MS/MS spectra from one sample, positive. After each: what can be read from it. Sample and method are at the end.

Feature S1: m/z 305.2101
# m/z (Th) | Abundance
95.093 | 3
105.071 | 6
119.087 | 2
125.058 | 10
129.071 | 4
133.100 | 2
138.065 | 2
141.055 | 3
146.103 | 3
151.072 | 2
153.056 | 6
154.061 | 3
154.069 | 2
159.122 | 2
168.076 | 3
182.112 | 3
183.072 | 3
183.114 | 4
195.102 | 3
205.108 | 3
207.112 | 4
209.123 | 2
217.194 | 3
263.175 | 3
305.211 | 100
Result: Fragments with one fitting formula: 133.100 C10H13+. It comes off at 339 s.

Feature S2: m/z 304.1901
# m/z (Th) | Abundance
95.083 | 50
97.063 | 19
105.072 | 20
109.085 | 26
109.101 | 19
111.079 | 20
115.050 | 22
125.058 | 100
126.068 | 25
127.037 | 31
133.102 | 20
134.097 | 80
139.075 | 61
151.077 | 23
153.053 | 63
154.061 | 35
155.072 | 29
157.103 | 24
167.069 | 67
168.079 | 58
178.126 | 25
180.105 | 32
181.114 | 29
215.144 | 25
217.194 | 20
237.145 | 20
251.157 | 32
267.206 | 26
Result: Assigned ions: 167.069 C9H11O3+, 153.053 C8H9O3+, 139.075 C8H11O2+, 134.097 C9H12N+, 125.058 C7H9O2+, 111.079 C7H11O+. Tentative composition C18H26NO3+. It comes off at 352 s.

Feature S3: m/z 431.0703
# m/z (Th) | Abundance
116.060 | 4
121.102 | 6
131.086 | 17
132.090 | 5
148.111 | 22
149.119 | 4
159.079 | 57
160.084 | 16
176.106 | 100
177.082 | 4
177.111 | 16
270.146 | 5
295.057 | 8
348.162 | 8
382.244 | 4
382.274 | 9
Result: Fragments with one fitting formula: 148.111 C10H14N+, 131.086 C10H11+. It comes off at 361 s.

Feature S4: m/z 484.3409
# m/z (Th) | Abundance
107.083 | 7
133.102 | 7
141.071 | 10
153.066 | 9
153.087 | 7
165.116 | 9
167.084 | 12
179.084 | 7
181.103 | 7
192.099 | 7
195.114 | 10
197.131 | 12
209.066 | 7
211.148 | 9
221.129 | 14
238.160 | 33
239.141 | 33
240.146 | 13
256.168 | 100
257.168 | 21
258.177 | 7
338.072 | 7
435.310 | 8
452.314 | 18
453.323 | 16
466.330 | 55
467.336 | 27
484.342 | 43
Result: Main product ions: 466.330 C30H44NO3+, 256.168 C17H22NO+, 239.141 C17H19O+. Tentative composition C30H46NO4+. It comes off at 374 s.

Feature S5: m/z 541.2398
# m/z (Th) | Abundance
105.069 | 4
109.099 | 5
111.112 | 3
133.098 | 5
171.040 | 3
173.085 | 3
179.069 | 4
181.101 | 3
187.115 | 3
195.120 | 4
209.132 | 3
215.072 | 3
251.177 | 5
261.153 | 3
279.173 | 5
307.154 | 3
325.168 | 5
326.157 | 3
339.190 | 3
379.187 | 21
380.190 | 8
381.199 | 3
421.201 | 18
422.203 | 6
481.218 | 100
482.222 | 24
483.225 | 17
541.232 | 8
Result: Assigned ions: 421.201 C26H29O5+, 279.173 C20H23O+, 179.069 C10H11O3+. Likely formula C28H38O9 ([M+Na]+, ion C28H38NaO9+). It comes off at 382 s.
Possible structures for C28H38O9 [M+Na]+ (probability): C=C1C(=O)C23C(OC(C)=O)CC4C(C)(C)CCC(OC(C)=O)C4(C)C2C(OC(C)=O)CC1C3OC(C)=O (0.22); C=C1C(=O)C23C(OC(C)=O)CC4C(C)(C)CCC(OC(C)=O)C4(C)C2CC(OC(C)=O)C1C3OC(C)=O (0.10); C=C1C(=O)C23C(OC(C)=O)CC4C(C)(C)CCCC4(COC(C)=O)C2C(OC(C)=O)CC1C3OC(C)=O (0.09); none of these (0.59)

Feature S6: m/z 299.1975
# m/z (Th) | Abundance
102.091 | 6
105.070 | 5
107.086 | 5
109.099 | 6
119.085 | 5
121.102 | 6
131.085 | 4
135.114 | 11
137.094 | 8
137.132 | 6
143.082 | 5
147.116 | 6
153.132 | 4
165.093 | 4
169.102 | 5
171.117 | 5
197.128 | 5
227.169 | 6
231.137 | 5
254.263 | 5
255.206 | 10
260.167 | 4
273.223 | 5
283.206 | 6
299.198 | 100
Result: Fragments: 147.116 C11H15+, 137.132 C10H17+. Tentative composition C18H28NaO2+. It comes off at 397 s.

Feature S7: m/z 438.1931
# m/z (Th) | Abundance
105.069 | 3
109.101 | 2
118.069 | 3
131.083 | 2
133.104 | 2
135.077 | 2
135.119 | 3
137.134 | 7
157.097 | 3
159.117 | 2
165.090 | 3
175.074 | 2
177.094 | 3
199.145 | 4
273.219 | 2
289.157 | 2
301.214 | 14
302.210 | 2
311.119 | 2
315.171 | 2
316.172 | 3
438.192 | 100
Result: Fragments with one fitting formula: 159.117 C12H15+, 109.101 C8H13+, 105.069 C8H9+. It comes off at 398 s.

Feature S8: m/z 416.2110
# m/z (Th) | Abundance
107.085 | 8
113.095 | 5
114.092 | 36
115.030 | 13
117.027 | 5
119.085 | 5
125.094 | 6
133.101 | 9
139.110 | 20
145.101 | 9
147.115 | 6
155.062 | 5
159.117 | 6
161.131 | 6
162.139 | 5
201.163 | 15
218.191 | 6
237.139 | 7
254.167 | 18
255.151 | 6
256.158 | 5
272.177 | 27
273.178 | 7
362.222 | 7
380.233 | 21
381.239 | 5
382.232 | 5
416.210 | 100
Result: Neutral losses: HCl to 380.233. Fragments with one fitting formula: 147.115 C11H15+, 145.101 C11H13+, 133.101 C10H13+, 114.092 C6H12NO+, 107.085 C8H11+. It comes off at 398 s.

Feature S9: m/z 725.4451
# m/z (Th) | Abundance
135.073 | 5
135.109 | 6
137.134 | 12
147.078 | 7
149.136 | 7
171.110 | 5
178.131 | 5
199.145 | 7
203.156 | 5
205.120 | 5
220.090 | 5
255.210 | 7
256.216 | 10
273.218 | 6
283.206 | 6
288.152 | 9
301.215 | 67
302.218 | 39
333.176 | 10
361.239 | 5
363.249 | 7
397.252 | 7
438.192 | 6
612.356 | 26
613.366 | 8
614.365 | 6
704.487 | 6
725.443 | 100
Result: No annotation. It comes off at 399 s.

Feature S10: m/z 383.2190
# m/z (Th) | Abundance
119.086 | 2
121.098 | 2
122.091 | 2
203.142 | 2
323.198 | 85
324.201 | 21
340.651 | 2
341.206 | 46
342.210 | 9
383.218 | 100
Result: Fragment formulas: 341.206 C20H30NaO3+, 323.198 C20H28NaO2+. Likely formula C22H32O4 ([M+Na]+, ion C22H32NaO4+). It comes off at 400 s.

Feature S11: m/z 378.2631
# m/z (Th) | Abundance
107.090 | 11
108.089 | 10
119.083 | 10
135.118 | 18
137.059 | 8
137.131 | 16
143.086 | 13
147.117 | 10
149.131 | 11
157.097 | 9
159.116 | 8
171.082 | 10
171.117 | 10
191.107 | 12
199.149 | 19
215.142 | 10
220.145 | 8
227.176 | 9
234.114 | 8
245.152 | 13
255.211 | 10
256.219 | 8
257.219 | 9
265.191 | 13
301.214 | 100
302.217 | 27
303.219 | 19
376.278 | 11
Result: Main product ions: 301.214 C20H29O2+, 245.152 C16H21O2+, 143.086 C11H11+. [M+NH4]+ of C22H32O4, probably C=CC1(C)CC2=CCC3C(C)(C(=O)O)CCCC3(C)C2CC1OC(C)=O. It comes off at 400 s.

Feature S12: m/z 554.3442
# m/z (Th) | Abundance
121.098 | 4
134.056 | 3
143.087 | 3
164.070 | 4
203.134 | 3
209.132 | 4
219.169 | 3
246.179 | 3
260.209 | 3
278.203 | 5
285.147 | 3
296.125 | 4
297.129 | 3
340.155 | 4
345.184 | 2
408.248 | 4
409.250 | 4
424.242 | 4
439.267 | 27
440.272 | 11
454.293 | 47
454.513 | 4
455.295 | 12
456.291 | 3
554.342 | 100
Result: Tentative composition C31H49NNaO6+. Another ion of the same compound would help confirm this. It comes off at 409 s.

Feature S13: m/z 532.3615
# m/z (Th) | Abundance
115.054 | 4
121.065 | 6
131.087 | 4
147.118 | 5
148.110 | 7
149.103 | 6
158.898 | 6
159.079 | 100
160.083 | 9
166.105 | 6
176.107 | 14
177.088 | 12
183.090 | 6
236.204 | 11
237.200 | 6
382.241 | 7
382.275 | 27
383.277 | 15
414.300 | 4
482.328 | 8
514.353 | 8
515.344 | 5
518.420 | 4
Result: Peaks explained: 383.277 C22H39O5+, 159.079 C11H11O+. Tentative composition C31H50NO6+. It comes off at 410 s.

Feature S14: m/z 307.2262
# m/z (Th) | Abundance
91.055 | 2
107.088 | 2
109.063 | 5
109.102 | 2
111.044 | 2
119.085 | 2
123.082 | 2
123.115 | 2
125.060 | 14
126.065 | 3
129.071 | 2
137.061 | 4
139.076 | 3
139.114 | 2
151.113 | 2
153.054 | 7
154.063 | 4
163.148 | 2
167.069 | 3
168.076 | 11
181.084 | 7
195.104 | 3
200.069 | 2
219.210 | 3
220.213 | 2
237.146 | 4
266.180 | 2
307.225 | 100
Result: Main product ions: 153.054 C8H9O3+, 125.060 C7H9O2+, 109.063 C7H9O+. Composition C19H31O3+; not identified further. It comes off at 419 s.

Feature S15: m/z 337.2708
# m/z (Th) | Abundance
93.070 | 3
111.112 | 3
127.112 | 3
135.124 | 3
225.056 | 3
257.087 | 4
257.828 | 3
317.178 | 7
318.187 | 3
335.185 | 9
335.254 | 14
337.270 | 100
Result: Fragments with one fitting formula: 127.112 C8H15O+, 93.070 C7H9+. It comes off at 433 s.

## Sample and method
Species: Alcyonacea (coral)
Instrument: maXis 4G
Preparation in this study: Extracts analysed on a maXis 4G Q-TOF mass spectrometer.
Study design: Extracts of coral samples and some cyanobacterial collections were profiled by LC-MS/MS for a GNPS molecular networking survey.
Method: maXis 4G, LC-MS/MS
Material: coral extract
Study: SIO coral
Tags: coral
